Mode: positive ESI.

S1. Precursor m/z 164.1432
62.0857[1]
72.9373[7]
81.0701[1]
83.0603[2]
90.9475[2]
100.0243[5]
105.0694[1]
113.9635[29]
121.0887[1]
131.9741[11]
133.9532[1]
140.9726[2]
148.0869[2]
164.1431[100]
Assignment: Likely inorganic or metal-containing ion. A better scan would help confirm this. Estimated probability 0.78. RT 5.9 min.

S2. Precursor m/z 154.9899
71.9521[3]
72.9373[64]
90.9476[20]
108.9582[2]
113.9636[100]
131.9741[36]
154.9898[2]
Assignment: Likely inorganic or metal-containing ion. Estimated probability 0.80. RT 5.9 min.

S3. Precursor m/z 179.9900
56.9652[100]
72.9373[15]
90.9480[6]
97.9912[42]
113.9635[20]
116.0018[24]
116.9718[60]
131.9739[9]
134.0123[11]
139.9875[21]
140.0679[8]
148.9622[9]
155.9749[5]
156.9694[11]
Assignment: Likely inorganic or metal-containing ion. Estimated probability 0.80. RT 5.9 min.

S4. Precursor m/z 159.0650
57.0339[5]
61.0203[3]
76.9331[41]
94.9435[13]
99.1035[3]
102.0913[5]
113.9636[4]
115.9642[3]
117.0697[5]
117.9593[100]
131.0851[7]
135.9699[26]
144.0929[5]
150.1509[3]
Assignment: Likely inorganic or metal-containing ion. Estimated probability 0.80. RT 6.0 min.

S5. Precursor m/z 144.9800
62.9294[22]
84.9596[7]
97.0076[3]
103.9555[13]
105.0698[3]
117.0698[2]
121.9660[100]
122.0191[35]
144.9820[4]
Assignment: Likely inorganic or metal-containing ion. Estimated probability 0.80. RT 5.9 min.

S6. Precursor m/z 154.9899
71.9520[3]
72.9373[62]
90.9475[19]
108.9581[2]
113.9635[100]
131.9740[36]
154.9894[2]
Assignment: Likely inorganic or metal-containing ion. Estimated probability 0.80. RT 6.3 min.

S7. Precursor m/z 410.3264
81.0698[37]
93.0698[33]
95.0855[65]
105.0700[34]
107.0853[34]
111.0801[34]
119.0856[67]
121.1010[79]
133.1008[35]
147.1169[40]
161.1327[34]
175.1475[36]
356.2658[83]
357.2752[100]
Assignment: C24H44NO4+; most likely C24H40O4 as [M+NH4]+. No structure assigned. Estimated probability 0.82. RT 5.8 min.
Candidates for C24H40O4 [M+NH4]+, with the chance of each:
CC(CCC(=O)O)C1CCC2C3CCC4CC(O)CCC4(C)C3C(O)CC12C (0.06)
Hyodeoxycholic acid, CC(CCC(=O)O)C1CCC2C3CC(O)C4CC(O)CCC4(C)C3CCC12C (0.05)
CC(CCC(=O)O)C1CC(O)C2C3CCC4CC(O)CCC4(C)C3CCC12C (0.04)
Deoxycholic acid, CC(CCC(=O)O)C1CCC2C3CCC4CC(O)CCC4(C)C3CC(O)C12C (0.03)
something else (0.82)
Annotated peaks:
175.1475: C13H19+
161.1327: C12H17+
147.1169: C11H15+
133.1008: C10H13+
121.1010: C9H13+
119.0856: C9H11+
111.0801: C7H11O+
107.0853: C8H11+
105.0700: C8H9+
95.0855: C7H11+
93.0698: C7H9+
81.0698: C6H9+

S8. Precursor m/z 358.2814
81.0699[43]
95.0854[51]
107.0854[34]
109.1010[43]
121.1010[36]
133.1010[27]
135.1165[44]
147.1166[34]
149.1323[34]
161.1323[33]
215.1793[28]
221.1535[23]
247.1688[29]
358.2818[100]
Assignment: Fragments with one fitting formula: 161.1323 C12H17+, 149.1323 C11H17+, 147.1166 C11H15+, 135.1165 C10H15+, 133.1010 C10H13+, 121.1010 C9H13+, 109.1010 C8H13+, 107.0854 C8H11+, 95.0854 C7H11+, 81.0699 C6H9+. RT 5.8 min.

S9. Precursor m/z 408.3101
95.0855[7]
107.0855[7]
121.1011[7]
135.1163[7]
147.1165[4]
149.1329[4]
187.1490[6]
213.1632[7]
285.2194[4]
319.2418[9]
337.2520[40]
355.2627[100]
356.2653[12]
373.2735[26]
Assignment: Tentatively 7alpha-hydroxy-3-oxo-5beta-cholan-24-oate, CC(CCC(=O)O)C1CCC2C3C(O)CC4CC(=O)CCC4(C)C3CCC12C or a related isomer (C24H38O4, [M+NH4]+). Class: Steroids and steroid derivatives. Estimated probability 0.68. RT 5.8 min.
Candidates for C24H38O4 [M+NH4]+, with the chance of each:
Apocholic acid, CC(CCC(=O)O)C1CCC2=C3CCC4CC(O)CCC4(C)C3CC(O)C21C (0.30)
7alpha-hydroxy-3-oxo-5beta-cholan-24-oate, CC(CCC(=O)O)C1CCC2C3C(O)CC4CC(=O)CCC4(C)C3CCC12C (0.12)
something else (0.58)
Annotated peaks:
373.2735: C24H37O3+
355.2627: C24H35O2+
337.2520: C24H33O+
319.2418: C24H31+
213.1632: C16H21+
149.1329: C11H17+
147.1165: C11H15+
135.1163: C10H15+
121.1011: C9H13+
107.0855: C8H11+
95.0855: C7H11+

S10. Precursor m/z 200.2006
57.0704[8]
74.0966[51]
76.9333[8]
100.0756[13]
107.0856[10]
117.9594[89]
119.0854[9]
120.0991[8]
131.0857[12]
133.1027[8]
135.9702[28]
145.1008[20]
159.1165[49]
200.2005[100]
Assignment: C12H26NO+; most likely C12H25NO as [M+H]+. No structure assigned. RT 6.0 min.

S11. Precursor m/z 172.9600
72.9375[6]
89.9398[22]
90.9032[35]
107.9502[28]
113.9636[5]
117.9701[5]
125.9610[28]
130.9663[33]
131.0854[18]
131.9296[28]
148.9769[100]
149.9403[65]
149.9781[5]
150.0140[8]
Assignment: Likely inorganic or metal-containing ion. Estimated probability 0.80. RT 5.7 min.

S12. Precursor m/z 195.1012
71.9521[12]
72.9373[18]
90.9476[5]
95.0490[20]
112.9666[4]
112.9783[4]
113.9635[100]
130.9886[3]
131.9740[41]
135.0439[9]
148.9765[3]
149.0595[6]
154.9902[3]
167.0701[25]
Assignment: C11H15O3+; most likely C11H14O3 as [M+H]+. No structure assigned. Much of the strong signal is not assigned to this ion. RT 5.5 min.

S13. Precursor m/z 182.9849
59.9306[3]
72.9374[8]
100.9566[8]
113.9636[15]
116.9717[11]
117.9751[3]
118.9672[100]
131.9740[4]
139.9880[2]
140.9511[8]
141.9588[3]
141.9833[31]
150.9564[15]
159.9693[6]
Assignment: Likely inorganic or metal-containing ion. Estimated probability 0.80. RT 6.0 min.

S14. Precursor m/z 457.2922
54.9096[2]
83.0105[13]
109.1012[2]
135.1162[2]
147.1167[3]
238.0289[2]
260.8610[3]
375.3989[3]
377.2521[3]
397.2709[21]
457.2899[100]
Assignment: Ion formula probably C26H42NaO5+. Estimated probability 0.82. RT 6.0 min.
Candidates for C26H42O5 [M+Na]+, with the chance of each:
CC(=O)OC1CCC2(C)C3CCC4(C)C(CCC4(O)C(C)OC(C)=O)C3CCC2(C)C1 (0.26)
CCC(=O)CCC1(C)C(=O)C(O)CC2C3(C)CCC(OC(C)=O)C(C)(C)C3CCC21C (0.08)
CC(=O)OC(C)OCC1(O)CCC2(C)C(CCC3C2CCC2(C)C(C(C)=O)CCC32)C1 (0.03)
something else (0.63)
Annotated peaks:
457.2899: C26H42NaO5+ (precursor)
397.2709: C24H38NaO3+
147.1167: C11H15+
135.1162: C10H15+
109.1012: C8H13+
83.0105: C2H4NaO2+

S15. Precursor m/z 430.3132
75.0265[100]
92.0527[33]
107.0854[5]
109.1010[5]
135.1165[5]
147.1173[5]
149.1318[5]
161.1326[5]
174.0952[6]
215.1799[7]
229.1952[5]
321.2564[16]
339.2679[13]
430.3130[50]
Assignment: C27H44NOS+; most likely C27H47NO3S as [M+H-2H2O]+. No structure assigned. Estimated probability 0.79. RT 5.9 min.
Candidates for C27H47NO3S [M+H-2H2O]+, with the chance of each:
CSCCNC(=O)CCC(C)C1CCC2C3C(O)CC4CC(O)CCC4(C)C3CCC12C (0.24)
CSCCNC(=O)CCC(C)C1CCC2C3CC(O)C4CC(O)CCC4(C)C3CCC12C (in silico) (0.11)
CSCCNC(=O)CCC(C)C1CCC2C3CCC4CC(O)CCC4(C)C3CC(O)C12C (0.04)
something else (0.61)
Annotated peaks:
430.3130: C27H44NOS+ (precursor)
339.2679: C24H35O+
321.2564: C24H33+
229.1952: C17H25+
215.1799: C16H23+
174.0952: C8H16NOS+
161.1326: C12H17+
149.1318: C11H17+
147.1173: C11H15+
135.1165: C10H15+
109.1010: C8H13+
107.0854: C8H11+
92.0527: C3H10NS+
75.0265: C3H7S+

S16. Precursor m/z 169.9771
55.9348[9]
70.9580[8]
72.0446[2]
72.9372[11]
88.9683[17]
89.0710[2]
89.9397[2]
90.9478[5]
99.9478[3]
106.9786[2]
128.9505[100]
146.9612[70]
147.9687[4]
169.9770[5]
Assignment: Likely inorganic or metal-containing ion. Estimated probability 0.80. RT 6.0 min.

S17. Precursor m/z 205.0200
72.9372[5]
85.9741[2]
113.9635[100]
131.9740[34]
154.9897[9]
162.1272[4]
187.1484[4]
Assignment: Likely inorganic or metal-containing ion. Estimated probability 0.80. RT 5.7 min.

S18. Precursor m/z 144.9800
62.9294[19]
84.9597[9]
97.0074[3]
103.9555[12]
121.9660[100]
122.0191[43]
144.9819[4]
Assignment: Likely inorganic or metal-containing ion. Estimated probability 0.80. RT 5.5 min.

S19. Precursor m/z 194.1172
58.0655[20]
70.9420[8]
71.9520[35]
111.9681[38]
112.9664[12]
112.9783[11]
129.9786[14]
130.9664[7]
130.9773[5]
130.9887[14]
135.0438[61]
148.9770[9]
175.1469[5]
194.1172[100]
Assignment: C11H16NO2+; most likely C11H16NO2 as [M]+. No structure assigned. RT 6.0 min.

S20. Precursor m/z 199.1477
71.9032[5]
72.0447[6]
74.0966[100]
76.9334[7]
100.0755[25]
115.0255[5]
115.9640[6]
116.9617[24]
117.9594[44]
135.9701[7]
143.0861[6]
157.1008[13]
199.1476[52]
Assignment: Ion formula C15H19+; adduct and structure open. A better scan would help confirm this. Much of the strong signal is not assigned to this ion. RT 6.1 min.

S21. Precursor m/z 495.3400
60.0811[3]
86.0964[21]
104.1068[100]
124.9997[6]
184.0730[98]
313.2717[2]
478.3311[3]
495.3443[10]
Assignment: Fragments with one fitting formula: 104.1068 C5H14NO+, 86.0964 C5H12N+. RT 6.2 min.

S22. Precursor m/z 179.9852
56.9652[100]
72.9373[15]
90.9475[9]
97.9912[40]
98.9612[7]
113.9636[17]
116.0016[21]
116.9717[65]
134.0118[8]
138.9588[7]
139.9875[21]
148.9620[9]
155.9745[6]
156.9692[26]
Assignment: Likely inorganic or metal-containing ion. Estimated probability 0.80. RT 5.5 min.

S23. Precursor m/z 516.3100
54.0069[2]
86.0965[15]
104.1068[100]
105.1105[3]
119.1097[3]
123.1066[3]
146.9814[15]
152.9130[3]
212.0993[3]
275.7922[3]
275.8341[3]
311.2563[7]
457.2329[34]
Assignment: Fragments with one fitting formula: 104.1068 C5H14NO+, 86.0965 C5H12N+. RT 5.8 min.

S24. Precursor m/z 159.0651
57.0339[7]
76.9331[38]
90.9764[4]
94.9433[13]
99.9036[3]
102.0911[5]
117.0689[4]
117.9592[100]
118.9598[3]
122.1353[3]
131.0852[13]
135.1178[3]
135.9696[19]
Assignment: Likely inorganic or metal-containing ion. Estimated probability 0.80. RT 5.6 min.

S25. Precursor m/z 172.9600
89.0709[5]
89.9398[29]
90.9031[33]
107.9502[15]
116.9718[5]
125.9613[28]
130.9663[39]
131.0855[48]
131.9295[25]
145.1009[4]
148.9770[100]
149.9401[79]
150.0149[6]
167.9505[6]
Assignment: Likely inorganic or metal-containing ion. Estimated probability 0.80. RT 6.2 min.

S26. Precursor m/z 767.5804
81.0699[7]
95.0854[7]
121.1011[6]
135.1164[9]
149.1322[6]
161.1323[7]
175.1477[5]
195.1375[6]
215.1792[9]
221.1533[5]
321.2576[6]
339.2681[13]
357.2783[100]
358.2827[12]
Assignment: Tentatively CC(CCC(=O)OC1CCC2(C)C(CCC3C2CC(O)C2(C)C(C(C)CCC(=O)O)CCC32)C1)C1CCC2C3CCC4CC(O)CCC4(C)C3CC(O)C12C or a related isomer (C48H78O7, [M+H]+). Class: Steroids and steroid derivatives. Estimated probability 0.51. RT 5.8 min.
Annotated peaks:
357.2783: C24H37O2+
339.2681: C24H35O+
321.2576: C24H33+
221.1533: C14H21O2+
215.1792: C16H23+
195.1375: C12H19O2+
175.1477: C13H19+
161.1323: C12H17+
149.1322: C11H17+
135.1164: C10H15+
121.1011: C9H13+
95.0854: C7H11+
81.0699: C6H9+

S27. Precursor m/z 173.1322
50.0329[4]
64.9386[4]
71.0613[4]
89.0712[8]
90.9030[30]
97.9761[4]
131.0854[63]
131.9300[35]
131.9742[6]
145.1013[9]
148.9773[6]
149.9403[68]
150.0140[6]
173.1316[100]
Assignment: Ion formula C13H17+; adduct and structure open. A better scan would help confirm this. RT 6.1 min.

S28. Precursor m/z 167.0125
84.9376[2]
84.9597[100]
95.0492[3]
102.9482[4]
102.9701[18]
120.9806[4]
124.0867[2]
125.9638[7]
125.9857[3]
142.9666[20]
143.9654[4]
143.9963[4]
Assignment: Likely inorganic or metal-containing ion. Estimated probability 0.80. RT 5.5 min.

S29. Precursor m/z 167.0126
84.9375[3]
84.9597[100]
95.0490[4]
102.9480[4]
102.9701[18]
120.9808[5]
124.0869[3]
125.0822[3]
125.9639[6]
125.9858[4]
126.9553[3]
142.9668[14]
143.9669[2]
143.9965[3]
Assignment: Likely inorganic or metal-containing ion. Estimated probability 0.80. RT 5.9 min.

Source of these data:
Sample origin: Rattus
Acquired on: Q Exactive
Preparation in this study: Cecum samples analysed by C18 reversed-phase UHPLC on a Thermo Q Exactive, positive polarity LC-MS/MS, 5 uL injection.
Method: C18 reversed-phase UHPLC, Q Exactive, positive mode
Material: cecum
Dataset: SEED - Rat Cecum
Repository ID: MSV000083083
